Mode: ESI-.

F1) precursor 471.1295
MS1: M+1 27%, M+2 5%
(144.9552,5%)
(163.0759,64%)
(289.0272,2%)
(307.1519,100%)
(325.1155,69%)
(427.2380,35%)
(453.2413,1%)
Ranked ion formulas (unconfirmed): C16H29N2O10P2- (score 0.63, explains 75%). Top candidate: [M-H]- of C16H30N2O10P2. Under C16H29N2O10P2-: fragments: 307.1519 C12H23N2O7-, 163.0759 C10H11O2-. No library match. Retention time: 3512 s. Collision energy 35.

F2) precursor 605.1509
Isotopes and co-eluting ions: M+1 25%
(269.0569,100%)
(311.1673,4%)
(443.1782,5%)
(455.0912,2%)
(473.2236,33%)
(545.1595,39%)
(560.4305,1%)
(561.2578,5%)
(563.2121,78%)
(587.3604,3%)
Tentative composition C28H29O15-. This scan alone may not settle the call. Much of the strong signal is not assigned to this ion. Retention time: 3317 s. Collision energy 35.

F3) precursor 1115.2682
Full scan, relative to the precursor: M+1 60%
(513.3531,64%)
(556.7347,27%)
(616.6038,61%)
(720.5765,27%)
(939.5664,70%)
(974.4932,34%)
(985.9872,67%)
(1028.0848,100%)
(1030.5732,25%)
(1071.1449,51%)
Tentative composition C54H51O26-. This scan alone may not settle the call. Much of the strong signal is not assigned to this ion. Retention time: 3353 s. Collision energy 35.

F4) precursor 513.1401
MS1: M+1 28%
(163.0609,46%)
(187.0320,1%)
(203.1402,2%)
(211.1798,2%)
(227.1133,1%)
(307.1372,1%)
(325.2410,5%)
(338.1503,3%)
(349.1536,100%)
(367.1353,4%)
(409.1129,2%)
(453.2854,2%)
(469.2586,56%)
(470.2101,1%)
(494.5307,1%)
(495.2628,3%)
The ion is C26H25O11-. This scan alone may not settle the call. Much of the strong signal is not assigned to this ion. Retention time: 3519 s. Collision energy 35.

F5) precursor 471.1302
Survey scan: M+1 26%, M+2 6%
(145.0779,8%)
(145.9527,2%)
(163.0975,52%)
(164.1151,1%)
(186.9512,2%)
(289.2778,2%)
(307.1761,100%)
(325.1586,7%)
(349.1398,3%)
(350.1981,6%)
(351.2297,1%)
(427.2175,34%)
The ion is C24H23O10-. This scan alone may not settle the call. Much of the strong signal is not assigned to this ion. Retention time: 3426 s. Collision energy 35.

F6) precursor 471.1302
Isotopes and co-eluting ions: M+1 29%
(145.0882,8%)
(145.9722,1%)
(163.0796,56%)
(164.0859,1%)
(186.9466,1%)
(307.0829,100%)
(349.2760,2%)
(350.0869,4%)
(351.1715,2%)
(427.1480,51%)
The ion is C24H23O10-. This scan alone may not settle the call. Much of the strong signal is not assigned to this ion. Retention time: 3362 s. Collision energy 35.

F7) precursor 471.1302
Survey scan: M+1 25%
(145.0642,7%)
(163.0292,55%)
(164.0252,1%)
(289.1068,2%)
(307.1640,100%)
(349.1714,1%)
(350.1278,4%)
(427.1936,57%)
The ion is C24H23O10-. This scan alone may not settle the call. Much of the strong signal is not assigned to this ion. Retention time: 3366 s. Collision energy 35.

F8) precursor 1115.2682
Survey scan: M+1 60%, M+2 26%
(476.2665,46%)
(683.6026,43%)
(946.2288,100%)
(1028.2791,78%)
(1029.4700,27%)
Tentative composition C54H51O26-. This scan alone may not settle the call. Much of the strong signal is not assigned to this ion. Retention time: 3350 s. Collision energy 35.

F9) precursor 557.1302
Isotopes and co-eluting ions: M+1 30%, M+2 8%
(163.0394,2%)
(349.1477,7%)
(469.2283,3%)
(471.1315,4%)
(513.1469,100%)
Ranked ion formulas (unconfirmed): C19H31N2O13P2- (score 0.15, explains 90%). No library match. Retention time: 3403 s. Collision energy 35.

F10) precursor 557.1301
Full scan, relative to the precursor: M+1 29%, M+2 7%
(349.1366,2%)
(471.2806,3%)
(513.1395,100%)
Tentative composition C27H25O13-. Retention time: 3494 s. Collision energy 35.
Peaks:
  513.1395 C26H25O11- (loss of CO2)

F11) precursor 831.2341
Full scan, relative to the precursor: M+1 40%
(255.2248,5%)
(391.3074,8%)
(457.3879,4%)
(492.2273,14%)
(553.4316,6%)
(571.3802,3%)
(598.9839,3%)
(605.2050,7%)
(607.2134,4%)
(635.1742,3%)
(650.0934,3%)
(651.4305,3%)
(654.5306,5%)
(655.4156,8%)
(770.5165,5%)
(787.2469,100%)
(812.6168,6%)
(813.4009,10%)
Tentative composition C39H43O20-. Retention time: 3490 s. Collision energy 35.
Peaks:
  787.2469 C38H43O18- (loss of CO2)
  605.2050 C33H33O11-

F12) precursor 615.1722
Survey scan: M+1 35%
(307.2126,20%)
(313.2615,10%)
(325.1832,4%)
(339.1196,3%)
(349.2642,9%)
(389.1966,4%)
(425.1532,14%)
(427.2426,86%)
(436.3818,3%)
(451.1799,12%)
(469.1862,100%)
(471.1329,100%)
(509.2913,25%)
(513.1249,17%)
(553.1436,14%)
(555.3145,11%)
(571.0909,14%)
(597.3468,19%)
Ranked ion formulas (unconfirmed): C22H37N2O14P2- (score 0.09, explains 74%). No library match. Retention time: 3380 s. Collision energy 35.

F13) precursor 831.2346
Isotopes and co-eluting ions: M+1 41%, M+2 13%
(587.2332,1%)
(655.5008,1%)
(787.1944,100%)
Tentative composition C39H43O20-. This scan alone may not settle the call. Much of the strong signal is not assigned to this ion. Retention time: 3458 s. Collision energy 35.

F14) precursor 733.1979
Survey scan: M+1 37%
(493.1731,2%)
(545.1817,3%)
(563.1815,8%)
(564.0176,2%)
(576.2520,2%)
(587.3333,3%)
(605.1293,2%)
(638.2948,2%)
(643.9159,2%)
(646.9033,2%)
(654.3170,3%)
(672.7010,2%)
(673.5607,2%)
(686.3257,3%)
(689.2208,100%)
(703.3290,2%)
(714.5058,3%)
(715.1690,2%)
Ranked ion formulas (unconfirmed): C26H43N2O18P2- (score 0.10, explains 52%). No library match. Retention time: 3522 s. Collision energy 35.

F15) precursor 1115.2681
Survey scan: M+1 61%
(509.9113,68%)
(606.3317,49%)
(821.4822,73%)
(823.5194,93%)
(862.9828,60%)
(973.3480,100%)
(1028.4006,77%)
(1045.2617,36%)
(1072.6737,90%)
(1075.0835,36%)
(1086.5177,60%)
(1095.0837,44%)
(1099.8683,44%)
Tentative composition C54H51O26-. This scan alone may not settle the call. Much of the strong signal is not assigned to this ion. Retention time: 3366 s. Collision energy 35.

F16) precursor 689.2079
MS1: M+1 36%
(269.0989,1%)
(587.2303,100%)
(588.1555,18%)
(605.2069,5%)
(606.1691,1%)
Ranked ion formulas (unconfirmed): C44H31F2N2O2S- (score 0.27, explains 100%). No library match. Retention time: 3531 s. Collision energy 35.

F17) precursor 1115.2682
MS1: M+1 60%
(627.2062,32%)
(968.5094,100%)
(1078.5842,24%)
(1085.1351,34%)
Tentative composition C54H51O26-. Much of the strong signal is not assigned to this ion. Retention time: 3353 s. Collision energy 35.

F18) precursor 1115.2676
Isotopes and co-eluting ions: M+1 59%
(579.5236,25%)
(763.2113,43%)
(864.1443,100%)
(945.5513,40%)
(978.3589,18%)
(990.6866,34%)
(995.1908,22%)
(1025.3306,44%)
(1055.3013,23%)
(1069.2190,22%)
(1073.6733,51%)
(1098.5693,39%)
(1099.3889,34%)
Tentative composition C54H51O26-. This scan alone may not settle the call. Much of the strong signal is not assigned to this ion. Retention time: 3363 s. Collision energy 35.

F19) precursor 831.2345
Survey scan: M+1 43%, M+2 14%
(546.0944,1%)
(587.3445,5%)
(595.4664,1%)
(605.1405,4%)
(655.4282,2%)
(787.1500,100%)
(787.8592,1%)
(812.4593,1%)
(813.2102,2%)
Tentative composition C39H43O20-. This scan alone may not settle the call. Much of the strong signal is not assigned to this ion. Retention time: 3463 s. Collision energy 35.

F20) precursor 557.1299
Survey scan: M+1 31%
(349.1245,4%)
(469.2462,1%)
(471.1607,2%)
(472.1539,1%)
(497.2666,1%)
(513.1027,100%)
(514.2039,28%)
Ranked ion formulas (unconfirmed): C27H25O13- (score 0.72, explains 54%). Top candidate: [M-H]- of C27H26O13. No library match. Retention time: 3349 s. Collision energy 35.

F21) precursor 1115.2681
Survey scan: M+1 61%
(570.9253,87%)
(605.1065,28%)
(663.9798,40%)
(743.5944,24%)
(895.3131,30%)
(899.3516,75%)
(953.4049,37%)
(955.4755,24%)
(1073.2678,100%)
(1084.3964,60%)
Tentative composition C54H51O26-. This scan alone may not settle the call. Much of the strong signal is not assigned to this ion. Retention time: 3359 s. Collision energy 35.

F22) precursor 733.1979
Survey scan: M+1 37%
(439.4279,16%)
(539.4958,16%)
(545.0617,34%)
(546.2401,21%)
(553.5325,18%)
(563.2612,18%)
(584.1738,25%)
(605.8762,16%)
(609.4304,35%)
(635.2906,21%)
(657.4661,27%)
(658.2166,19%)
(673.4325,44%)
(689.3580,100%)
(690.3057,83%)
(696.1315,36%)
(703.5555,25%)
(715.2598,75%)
Tentative composition C34H37O18-. Much of the strong signal is not assigned to this ion. Retention time: 3527 s. Collision energy 35.

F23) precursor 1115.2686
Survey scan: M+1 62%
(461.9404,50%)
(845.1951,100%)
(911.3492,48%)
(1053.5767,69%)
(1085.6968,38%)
Tentative composition C54H51O26-. This scan alone may not settle the call. Much of the strong signal is not assigned to this ion. Retention time: 3355 s. Collision energy 35.

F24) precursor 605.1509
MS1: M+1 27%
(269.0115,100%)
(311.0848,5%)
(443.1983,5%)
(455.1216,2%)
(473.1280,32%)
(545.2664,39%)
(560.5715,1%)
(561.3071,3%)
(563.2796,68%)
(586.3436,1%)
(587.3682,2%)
Tentative composition C28H29O15-. This scan alone may not settle the call. Retention time: 3322 s. Collision energy 35.

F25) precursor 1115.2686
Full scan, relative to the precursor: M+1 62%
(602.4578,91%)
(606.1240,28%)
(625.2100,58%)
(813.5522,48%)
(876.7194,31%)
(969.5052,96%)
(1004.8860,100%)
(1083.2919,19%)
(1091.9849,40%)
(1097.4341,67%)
Tentative composition C54H51O26-. This scan alone may not settle the call. Much of the strong signal is not assigned to this ion. Retention time: 3356 s. Collision energy 35.

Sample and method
Listed for the study as a whole: Petroselinum crispum, blank sample
MS platform: LTQ-FT (Thermo Fisher Scientific)
Sample metadata: organism: Petroselinum crispum; treatment: greenhouse grown, 34S labeled; cultivar: Paramount; tissue: shoot
Study: LC-MS analysis of parsley
Repository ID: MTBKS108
